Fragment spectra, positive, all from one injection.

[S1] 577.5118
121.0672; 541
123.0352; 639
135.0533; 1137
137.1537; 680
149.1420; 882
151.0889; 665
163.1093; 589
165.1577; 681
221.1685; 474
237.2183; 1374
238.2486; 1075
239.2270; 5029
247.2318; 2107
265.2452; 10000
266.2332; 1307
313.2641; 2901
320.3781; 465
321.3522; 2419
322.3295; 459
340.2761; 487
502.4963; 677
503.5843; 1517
The ion is C37H69O4+. A better scan would help confirm this. RT = 69.6 min

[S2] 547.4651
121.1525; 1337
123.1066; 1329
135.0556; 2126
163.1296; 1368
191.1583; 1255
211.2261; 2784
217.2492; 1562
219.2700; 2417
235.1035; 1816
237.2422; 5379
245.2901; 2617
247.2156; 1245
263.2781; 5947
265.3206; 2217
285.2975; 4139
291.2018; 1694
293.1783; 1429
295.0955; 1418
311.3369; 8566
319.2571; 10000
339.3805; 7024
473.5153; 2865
The ion is C35H63O4+. A better scan would help confirm this. Much of the strong signal is not assigned to this ion. RT = 69.8 min

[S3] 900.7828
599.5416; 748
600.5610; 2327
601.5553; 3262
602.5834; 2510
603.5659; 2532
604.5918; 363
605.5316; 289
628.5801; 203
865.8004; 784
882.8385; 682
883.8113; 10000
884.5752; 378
Best ion formula, uncertain: C57H104NO6+. What was isolated is the M+2 isotope of that ion. RT = 69.9 min

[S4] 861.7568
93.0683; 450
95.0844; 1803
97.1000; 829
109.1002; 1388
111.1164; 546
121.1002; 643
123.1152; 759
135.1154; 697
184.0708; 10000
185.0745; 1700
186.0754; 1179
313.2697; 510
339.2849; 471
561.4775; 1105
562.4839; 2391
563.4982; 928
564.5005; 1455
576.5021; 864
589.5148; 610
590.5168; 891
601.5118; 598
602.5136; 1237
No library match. Formula: undetermined. Low-mass fragments fit 135.1154 C10H15+, 123.1152 C9H15+, 121.1002 C9H13+, 109.1002 C8H13+, 97.1000 C7H13+, 95.0844 C7H11+. RT = 69.9 min

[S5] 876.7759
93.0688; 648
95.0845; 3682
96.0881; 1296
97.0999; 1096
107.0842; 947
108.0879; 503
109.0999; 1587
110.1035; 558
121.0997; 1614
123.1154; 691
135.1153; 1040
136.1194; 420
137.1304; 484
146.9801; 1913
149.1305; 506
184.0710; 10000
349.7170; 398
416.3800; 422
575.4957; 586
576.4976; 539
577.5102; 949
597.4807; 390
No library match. Formula: undetermined. Low-mass fragments fit 149.1305 C11H17+, 135.1153 C10H15+, 123.1154 C9H15+, 121.0997 C9H13+, 109.0999 C8H13+, 107.0842 C8H11+, 97.0999 C7H13+, 95.0845 C7H11+, 93.0688 C7H9+. RT = 69.9 min

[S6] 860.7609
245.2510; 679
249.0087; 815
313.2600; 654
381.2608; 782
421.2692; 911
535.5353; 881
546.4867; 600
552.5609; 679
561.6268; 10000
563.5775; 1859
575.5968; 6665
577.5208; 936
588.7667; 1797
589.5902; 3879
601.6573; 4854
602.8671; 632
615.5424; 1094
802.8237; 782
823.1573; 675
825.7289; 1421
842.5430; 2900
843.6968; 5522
Best ion formula, uncertain: C54H102NO6+. RT = 70.0 min

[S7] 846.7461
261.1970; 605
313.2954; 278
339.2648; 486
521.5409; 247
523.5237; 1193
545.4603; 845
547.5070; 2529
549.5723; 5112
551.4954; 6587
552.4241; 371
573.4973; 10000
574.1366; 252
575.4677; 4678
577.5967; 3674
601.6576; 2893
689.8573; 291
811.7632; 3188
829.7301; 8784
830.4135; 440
Best ion formula, uncertain: C53H100NO6+. RT = 70.0 min

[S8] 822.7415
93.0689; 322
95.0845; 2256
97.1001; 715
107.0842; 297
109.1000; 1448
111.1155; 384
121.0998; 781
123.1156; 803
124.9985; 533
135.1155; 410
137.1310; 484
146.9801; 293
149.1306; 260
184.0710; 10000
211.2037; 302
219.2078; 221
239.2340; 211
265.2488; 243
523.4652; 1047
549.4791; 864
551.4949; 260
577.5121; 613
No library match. Formula: undetermined. Low-mass fragments fit 123.1156 C9H15+, 121.0998 C9H13+, 109.1000 C8H13+, 97.1001 C7H13+, 95.0845 C7H11+. RT = 70.0 min

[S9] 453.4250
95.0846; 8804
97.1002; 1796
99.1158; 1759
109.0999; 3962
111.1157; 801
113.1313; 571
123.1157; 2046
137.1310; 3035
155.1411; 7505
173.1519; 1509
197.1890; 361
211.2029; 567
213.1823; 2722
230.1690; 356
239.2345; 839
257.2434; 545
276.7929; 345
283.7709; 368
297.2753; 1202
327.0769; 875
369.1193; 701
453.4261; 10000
Best ion formula, uncertain: C29H57O3+. RT = 70.0 min.
Annotated peaks: 453.4261: precursor; 297.2753: C19H37O2+; 239.2345: C16H31O+; 213.1823: C13H25O2+; 211.2029: C14H27O+; 173.1519: C10H21O2+; 155.1411: C10H19O+; 137.1310: C10H17+; 123.1157: C9H15+; 113.1313: C8H17+; 111.1157: C8H15+; 109.0999: C8H13+; 99.1158: C7H15+; 97.1002: C7H13+; 95.0846: C7H11+

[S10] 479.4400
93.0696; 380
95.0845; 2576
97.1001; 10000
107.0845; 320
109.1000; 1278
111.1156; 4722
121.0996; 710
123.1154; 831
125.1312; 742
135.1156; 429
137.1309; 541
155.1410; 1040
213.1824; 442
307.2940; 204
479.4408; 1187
Best ion formula, uncertain: C31H59O3+. RT = 70.1 min.
Annotated peaks: 479.4408: precursor; 213.1824: C13H25O2+; 155.1410: C10H19O+; 137.1309: C10H17+; 135.1156: C10H15+; 125.1312: C9H17+; 123.1154: C9H15+; 121.0996: C9H13+; 111.1156: C8H15+; 109.1000: C8H13+; 97.1001: C7H13+; 95.0845: C7H11+

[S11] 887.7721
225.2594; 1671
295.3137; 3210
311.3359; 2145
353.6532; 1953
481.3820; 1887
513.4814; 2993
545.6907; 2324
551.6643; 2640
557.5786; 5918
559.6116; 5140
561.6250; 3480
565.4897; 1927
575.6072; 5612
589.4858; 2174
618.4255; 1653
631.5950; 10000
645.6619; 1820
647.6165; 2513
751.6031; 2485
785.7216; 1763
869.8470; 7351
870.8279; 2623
Best ion formula, uncertain: C55H103N2O6+. Another ion of the same compound would help confirm this. RT = 70.1 min

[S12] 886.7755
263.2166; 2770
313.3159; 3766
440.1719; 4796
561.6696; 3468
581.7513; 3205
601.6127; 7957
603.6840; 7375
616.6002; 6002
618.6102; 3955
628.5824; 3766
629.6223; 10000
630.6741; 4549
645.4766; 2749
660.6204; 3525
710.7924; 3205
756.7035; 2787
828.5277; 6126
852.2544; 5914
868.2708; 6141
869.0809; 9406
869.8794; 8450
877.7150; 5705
The ion is C56H104NO6+. A better scan would help confirm this. RT = 70.1 min

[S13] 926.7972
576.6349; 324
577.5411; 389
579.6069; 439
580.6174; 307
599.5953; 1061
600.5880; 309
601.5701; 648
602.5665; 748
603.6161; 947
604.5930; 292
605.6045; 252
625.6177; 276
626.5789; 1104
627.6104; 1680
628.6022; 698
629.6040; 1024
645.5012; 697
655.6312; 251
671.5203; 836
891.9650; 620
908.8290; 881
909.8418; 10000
The ion is C59H106NO6+. What was isolated is the M+2 isotope of that ion. RT = 70.1 min

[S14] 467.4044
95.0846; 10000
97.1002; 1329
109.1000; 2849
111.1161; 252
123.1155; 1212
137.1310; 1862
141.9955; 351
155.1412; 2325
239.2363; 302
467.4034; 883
Best ion formula, uncertain: C29H55O4+. RT = 70.2 min.
Annotated peaks: 467.4034: precursor; 155.1412: C10H19O+; 137.1310: C10H17+; 123.1155: C9H15+; 109.1000: C8H13+; 97.1002: C7H13+; 95.0846: C7H11+

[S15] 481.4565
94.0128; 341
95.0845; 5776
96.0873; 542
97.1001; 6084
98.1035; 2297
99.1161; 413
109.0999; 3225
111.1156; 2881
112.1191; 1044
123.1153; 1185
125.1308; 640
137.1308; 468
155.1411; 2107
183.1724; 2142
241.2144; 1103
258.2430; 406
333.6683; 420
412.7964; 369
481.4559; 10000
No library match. Formula candidates: C31H61O3+ 0.82. The first would be C31H60O3 as [M+H]+. If C31H61O3+: main product ions: 241.2144 C15H29O2+, 183.1724 C12H23O+, 155.1411 C10H19O+, 137.1308 C10H17+, 125.1308 C9H17+, 123.1153 C9H15+, 111.1156 C8H15+, 109.0999 C8H13+, 99.1161 C7H15+, 97.1001 C7H13+, 95.0845 C7H11+. RT = 70.2 min

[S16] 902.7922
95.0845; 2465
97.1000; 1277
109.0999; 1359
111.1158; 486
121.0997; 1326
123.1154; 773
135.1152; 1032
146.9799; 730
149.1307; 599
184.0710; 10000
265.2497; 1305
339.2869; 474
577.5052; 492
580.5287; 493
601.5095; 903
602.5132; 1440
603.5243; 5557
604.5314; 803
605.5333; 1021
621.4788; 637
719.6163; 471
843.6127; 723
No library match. Formula: undetermined. Low-mass fragments fit 149.1307 C11H17+, 135.1152 C10H15+, 123.1154 C9H15+, 121.0997 C9H13+, 109.0999 C8H13+, 97.1000 C7H13+, 95.0845 C7H11+. RT = 70.2 min

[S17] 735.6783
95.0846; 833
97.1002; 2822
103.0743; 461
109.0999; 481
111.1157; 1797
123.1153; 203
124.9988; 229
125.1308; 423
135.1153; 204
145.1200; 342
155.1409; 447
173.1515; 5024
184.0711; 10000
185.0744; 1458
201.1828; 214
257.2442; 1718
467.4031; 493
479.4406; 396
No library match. Formula: undetermined. Low-mass fragments fit 173.1515 C10H21O2+, 111.1157 C8H15+, 97.1002 C7H13+, 95.0846 C7H11+. RT = 70.2 min

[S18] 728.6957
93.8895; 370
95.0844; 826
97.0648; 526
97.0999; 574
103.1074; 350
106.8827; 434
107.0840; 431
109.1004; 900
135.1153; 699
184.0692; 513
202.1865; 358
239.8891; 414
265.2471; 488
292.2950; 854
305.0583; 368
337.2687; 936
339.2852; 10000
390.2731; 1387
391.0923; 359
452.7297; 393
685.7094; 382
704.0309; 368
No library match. Formula candidates: C47H90N3O2+ 0.49. Low-mass fragments fit 135.1153 C10H15+, 109.1004 C8H13+, 97.0999 C7H13+, 95.0844 C7H11+. RT = 70.2 min

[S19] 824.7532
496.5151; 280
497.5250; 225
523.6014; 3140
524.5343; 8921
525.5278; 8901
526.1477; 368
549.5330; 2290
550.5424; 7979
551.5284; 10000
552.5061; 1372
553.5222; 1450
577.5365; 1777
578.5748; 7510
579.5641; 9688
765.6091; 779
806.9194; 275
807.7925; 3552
Best ion formula, uncertain: C51H100NO6+. What was isolated is the M+2 isotope of that ion. RT = 70.3 min

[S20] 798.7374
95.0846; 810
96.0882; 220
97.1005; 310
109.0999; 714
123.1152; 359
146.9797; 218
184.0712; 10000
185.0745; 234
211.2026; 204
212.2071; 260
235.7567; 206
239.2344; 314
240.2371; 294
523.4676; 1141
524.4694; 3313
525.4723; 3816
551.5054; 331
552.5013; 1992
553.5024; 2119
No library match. Formula: undetermined. Low-mass fragments fit 109.0999 C8H13+, 95.0846 C7H11+. RT = 70.3 min

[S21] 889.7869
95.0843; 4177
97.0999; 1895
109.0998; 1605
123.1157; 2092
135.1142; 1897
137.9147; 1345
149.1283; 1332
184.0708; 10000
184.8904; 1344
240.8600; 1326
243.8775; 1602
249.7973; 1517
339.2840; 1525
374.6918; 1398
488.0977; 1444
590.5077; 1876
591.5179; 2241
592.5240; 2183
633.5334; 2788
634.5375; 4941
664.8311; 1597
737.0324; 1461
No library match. Formula: undetermined. Low-mass fragments fit 123.1157 C9H15+, 109.0998 C8H13+, 97.0999 C7H13+, 95.0843 C7H11+. RT = 70.3 min

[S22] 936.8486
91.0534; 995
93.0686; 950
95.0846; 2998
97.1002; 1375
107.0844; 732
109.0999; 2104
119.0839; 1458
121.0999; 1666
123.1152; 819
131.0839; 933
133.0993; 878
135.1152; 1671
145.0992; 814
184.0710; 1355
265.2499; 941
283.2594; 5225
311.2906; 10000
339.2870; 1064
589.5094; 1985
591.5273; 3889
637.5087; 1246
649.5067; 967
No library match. Formula: undetermined. Low-mass fragments fit 145.0992 C11H13+, 135.1152 C10H15+, 133.0993 C10H13+, 131.0839 C10H11+, 123.1152 C9H15+, 121.0999 C9H13+, 119.0839 C9H11+, 109.0999 C8H13+, 107.0844 C8H11+, 97.1002 C7H13+, 95.0846 C7H11+, 93.0686 C7H9+, 91.0534 C7H7+. RT = 70.3 min

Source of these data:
Sample origin: Homo sapiens
Mass spectrometer: LTQ Orbitrap Velos
Sample metadata: time: 12 h; treatment: pandemic H1N1 influenza virus (Cal04); strain: Calu-3; method: lipidomics LC-MS/MS, positive mode, C18 column, LTQ Orbitrap Velos; material: cultured lung cells, lipid extract; extract: MPLEx chloroform/methanol, organic phase (lipids)
Data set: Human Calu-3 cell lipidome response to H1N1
Keywords: omics, lipidomics, H7N9
